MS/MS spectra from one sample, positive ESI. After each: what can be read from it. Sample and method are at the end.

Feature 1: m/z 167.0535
95.0577 14
97.0712 12
103.0569 9
120.0784 13
124.0673 9
125.0700 20
133.0133 43 C4H5O5+ loss of CH6O
134.0099 8
134.0221 7
138.0755 6
139.1136 5
150.0420 6
151.0230 100 C4H7O6+ loss of CH4
152.0213 6
152.0525 10
153.0245 13
167.0521 9
Which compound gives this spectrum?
Best ion formula, uncertain: C5H11O6+. This scan alone may not settle the call. Observed at 570 s.

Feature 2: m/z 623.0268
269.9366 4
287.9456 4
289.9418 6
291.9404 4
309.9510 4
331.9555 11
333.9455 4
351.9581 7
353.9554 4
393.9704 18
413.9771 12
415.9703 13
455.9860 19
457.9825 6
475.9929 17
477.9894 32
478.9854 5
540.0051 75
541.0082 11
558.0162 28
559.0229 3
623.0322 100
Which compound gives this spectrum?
Reads as inorganic or metal-containing ion. Observed at 573 s.

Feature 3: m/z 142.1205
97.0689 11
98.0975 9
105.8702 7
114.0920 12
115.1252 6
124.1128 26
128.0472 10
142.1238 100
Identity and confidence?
Fragments with one fitting formula: 98.0975 C6H12N+. Observed at 574 s.

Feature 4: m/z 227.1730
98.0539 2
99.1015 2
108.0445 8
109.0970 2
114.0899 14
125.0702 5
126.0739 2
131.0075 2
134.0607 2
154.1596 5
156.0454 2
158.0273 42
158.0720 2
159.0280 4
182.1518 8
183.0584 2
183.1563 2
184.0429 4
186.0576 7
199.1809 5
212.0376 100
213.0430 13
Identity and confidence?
Best ion formula, uncertain: C12H23N2O2+. This scan alone may not settle the call. Some main peaks are unassigned, so the spectrum may be mixed. Observed at 585 s.

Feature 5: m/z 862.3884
136.0656 8
166.0868 12 C9H12NO2+
169.1348 18 C9H17N2O+
197.1289 15 C10H17N2O2+
263.1370 100
264.1393 38
298.1774 9
326.1732 56
327.1748 24
344.1593 7
372.1579 31
373.1590 20
392.1866 13
443.2254 21
444.2318 12
471.2234 38
472.2327 12
574.1193 7
575.1360 7
588.3094 10
600.2661 21
601.2672 8
What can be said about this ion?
Likely formula C43H55N7O12 ([M+H]+, ion C43H56N7O12+). Observed at 585 s.

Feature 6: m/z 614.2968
102.0509 33
103.0587 13
132.1028 12 C6H14NO2+
138.0525 10
166.0863 11 C9H12NO2+
173.0961 14 C12H13O+
195.0805 10 C14H11O+
197.1276 100 C10H17N2O2+
198.1334 13
213.0857 16 C9H13N2O4+
225.1170 41 C6H17N4O5+
229.0654 15
231.0983 24 C9H15N2O5+
241.0789 42
242.0826 12
243.1354 75
244.1298 15 C10H18N3O4+
259.0946 37
289.0231 10
308.1621 12
354.1630 39
455.2169 10
Best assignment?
Best ion formula, uncertain: C27H44N5O11+. This scan alone may not settle the call. Observed at 587 s.

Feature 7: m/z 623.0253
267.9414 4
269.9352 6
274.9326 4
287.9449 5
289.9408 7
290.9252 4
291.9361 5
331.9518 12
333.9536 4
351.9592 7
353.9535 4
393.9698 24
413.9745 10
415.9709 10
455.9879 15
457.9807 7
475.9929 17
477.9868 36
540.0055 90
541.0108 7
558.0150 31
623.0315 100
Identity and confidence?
Reads as inorganic or metal-containing ion. Observed at 604 s.

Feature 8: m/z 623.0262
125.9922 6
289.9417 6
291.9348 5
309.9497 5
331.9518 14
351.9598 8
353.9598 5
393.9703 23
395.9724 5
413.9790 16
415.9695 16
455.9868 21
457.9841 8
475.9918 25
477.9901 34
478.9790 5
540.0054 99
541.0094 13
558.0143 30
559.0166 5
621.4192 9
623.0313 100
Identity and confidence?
Reads as inorganic or metal-containing ion. Observed at 635 s.

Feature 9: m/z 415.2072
107.0874 7 C8H11+
119.0854 100 C9H11+
120.0879 11
133.0670 7
135.0798 13
136.0631 3
139.0351 3
164.0648 3
164.9217 4
168.1422 3
169.1315 4
175.0295 3
209.0298 3
219.1064 4
225.1689 3
241.0841 3
257.1476 6
280.1352 3
304.1202 3
370.3141 3
381.2828 7
413.2690 3
Annotation?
Best ion formula, uncertain: C22H32NaO6+. Observed at 640 s.

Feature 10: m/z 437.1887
115.0914 3
119.0850 6
120.0942 3
134.0685 3
137.0789 3
139.0990 4
144.0774 3
164.1069 3
178.0739 12
179.1214 3
212.1239 3
226.1220 3
251.0923 2 C13H15O5+ loss of C11H15NaO
253.1047 3
258.9318 3
281.1489 4 C17H22NaO2+ loss of C7H8O4
287.1010 3 C18H16NaO2+ loss of C6H14O4
353.1085 3
389.1645 3
390.1838 4
402.9699 3
437.1917 100 precursor
What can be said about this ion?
Best ion formula, uncertain: C24H30NaO6+. This ion alone may not settle the call. Observed at 640 s.

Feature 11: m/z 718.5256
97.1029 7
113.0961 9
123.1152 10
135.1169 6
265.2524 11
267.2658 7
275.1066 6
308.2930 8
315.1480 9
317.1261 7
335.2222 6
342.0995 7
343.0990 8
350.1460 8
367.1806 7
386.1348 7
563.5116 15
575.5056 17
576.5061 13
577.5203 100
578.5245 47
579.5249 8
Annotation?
Fragments with one fitting formula: 97.1029 C7H13+. Tentative formulas, best first: C42H72NO8+ 0.23. Observed at 651 s.

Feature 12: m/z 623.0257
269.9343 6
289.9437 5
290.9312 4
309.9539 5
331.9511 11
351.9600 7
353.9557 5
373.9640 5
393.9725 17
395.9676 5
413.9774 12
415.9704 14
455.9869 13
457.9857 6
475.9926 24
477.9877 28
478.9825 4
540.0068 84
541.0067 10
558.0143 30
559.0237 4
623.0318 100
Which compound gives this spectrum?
Reads as inorganic or metal-containing ion. Observed at 668 s.

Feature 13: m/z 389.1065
99.0448 4 C5H7O2+
130.0852 4
158.0601 4
167.0523 4
168.0463 4
169.0469 6
207.0368 6
223.0635 30
224.0566 6
225.0416 100
226.0417 24
227.0323 25
241.0197 4
243.0432 4
244.1505 4
245.1232 4
265.2531 4
268.9788 4
281.0516 7
292.1848 4
299.0580 32
300.0667 12 C17H9F3NO+ loss of C3H7NO2
Which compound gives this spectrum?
Best ion formula, uncertain: C20H16F3N2O3+. This scan alone may not settle the call. Observed at 676 s.
Ranked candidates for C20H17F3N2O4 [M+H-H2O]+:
0.14 floctafenine, O=C(OCC(O)CO)c1ccccc1Nc1ccnc2c(C(F)(F)F)cccc12
0.86 something else

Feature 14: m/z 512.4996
112.0768 8 C6H10NO+
164.0674 7
182.8841 8
185.0451 10
191.0579 7
198.0736 8
207.0739 11
207.0996 7
225.0047 7
256.2618 100 C16H34NO+
257.2631 16
258.9049 8
267.0812 7
274.2727 15 C16H36NO2+
283.2610 80 C18H35O2+
284.2679 19
295.1038 7
296.9772 7
338.1200 9
389.0348 7
509.1938 8
512.5065 54 precursor
What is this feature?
Best ion formula, uncertain: C32H66NO3+. This scan alone may not settle the call. Observed at 679 s.

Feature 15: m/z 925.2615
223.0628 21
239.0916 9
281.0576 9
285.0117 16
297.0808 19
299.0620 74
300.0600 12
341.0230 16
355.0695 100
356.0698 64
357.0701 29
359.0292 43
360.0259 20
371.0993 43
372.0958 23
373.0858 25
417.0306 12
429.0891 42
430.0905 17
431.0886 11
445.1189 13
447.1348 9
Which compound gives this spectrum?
Reads as siloxane background ion. Observed at 680 s.

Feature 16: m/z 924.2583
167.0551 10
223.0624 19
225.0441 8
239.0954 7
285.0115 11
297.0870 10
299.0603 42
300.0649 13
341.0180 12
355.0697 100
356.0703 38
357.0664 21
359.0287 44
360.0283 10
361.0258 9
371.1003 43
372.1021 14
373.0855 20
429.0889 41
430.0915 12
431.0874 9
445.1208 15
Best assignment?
Reads as siloxane background ion. Observed at 688 s.

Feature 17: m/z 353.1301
147.0891 10
159.0875 13
160.0955 5 C7H14NO3+ loss of C9H7NO4
161.1054 10
173.1077 22 C11H13N2+ loss of C5H8O7
174.1140 4 C8H16NO3+ loss of C8H5NO4
175.0869 100 C10H11N2O+ loss of C6H10O6
176.0851 15
184.1044 5
185.1055 4 C12H13N2+ loss of C4H8O7
189.1027 9 C11H13N2O+ loss of C5H8O6
197.1069 11 C13H13N2+ loss of C3H8O7
198.1189 5
200.0952 7
218.0933 4
219.1125 7 C12H15N2O2+ loss of C4H6O5
233.1336 5
291.1243 8
292.1403 5
303.0464 4
309.1482 21 C15H21N2O5+ loss of CO2
335.1212 4 C16H19N2O6+ loss of H2O
What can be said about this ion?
Best ion formula, uncertain: C16H21N2O7+. This scan alone may not settle the call. Observed at 688 s.
Ranked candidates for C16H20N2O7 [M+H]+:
0.30 Cc1cc2nc(C(=O)O)c(=O)n(CC(O)C(O)C(O)CO)c2cc1C
0.70 something else

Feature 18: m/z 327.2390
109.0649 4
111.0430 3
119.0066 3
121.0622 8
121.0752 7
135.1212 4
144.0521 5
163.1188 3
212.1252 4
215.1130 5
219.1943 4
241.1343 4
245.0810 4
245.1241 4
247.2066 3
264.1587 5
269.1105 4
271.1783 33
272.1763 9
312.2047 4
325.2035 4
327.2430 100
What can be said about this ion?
Precursor loses C4H8 to 271.1783. Tentative formulas, best first: C16H31N4O3+ 0.09. Observed at 691 s.

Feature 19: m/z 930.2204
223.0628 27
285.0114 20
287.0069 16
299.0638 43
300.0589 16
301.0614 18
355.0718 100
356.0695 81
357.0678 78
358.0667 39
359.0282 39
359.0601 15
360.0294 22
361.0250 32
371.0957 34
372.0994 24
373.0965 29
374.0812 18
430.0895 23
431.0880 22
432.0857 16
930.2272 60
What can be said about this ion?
Reads as siloxane background ion. This scan alone may not settle the call. Observed at 691 s.

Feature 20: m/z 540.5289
203.0857 8
223.0617 6
256.2625 100 C16H34NO+
257.2626 18
274.2742 7 C16H36NO2+
281.2917 15
282.2765 65 C18H36NO+
283.2017 6
283.2676 48
284.2931 44 C18H38NO+
285.0121 11
285.3021 10
299.0586 9
299.3011 13
300.3318 7
302.3147 7
311.2950 49 C20H39O2+
312.2963 18
357.0682 7
394.1257 6
485.3094 9
540.5363 62 precursor
What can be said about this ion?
Best ion formula, uncertain: C34H70NO3+. This scan alone may not settle the call. Observed at 695 s.

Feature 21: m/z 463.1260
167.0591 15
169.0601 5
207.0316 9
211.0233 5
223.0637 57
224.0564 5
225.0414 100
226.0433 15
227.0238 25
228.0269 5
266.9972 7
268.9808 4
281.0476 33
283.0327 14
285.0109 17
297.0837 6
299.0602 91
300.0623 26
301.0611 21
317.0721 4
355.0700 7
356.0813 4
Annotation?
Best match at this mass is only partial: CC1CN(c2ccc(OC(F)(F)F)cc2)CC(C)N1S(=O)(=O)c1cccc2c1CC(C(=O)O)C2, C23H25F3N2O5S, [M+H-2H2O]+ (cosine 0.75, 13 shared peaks). Observed at 699 s.

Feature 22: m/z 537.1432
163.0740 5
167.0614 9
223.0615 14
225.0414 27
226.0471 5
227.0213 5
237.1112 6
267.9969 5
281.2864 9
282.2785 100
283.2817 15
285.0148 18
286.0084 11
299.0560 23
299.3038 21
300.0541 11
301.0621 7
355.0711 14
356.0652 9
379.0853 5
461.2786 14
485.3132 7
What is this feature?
Reads as siloxane background ion. This scan alone may not settle the call. Observed at 723 s.

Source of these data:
Organism listed for the study: Colostethus panamansis
Acquired on: maXis
This injection: medium: R2A broth; setting: ventral skin; extract: ethyl acetate
Data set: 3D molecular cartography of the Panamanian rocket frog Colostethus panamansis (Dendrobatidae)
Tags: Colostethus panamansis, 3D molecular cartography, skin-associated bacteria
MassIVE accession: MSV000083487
